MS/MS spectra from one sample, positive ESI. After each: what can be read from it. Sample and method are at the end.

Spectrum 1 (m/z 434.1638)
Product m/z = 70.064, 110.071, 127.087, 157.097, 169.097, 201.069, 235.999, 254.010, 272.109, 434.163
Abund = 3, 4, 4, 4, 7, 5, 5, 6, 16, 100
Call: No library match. No formula scored well. Neutral losses: C6H10O5 to 272.109. Low-mass fragments fit 70.064 C4H8N+. tR 0.7 min.

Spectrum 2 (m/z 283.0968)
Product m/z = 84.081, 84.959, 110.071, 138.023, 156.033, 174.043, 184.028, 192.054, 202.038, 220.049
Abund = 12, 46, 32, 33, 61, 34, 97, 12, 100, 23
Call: Reads as calcium adduct ion (CaC11H19N2O4+). tR 0.7 min.

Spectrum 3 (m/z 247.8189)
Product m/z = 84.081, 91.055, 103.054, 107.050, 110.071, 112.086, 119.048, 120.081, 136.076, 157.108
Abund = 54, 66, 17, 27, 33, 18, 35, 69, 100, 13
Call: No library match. No formula scored well. tR 1.0 min.

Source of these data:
Sample origin: Homo sapiens
MS platform: maXis
Sample: treatment: before tooth brushing; material: saliva; time: time point 7; extract: methanol
Title: SEED - Saliva Metabolomics
Keywords: SEED, Saliva
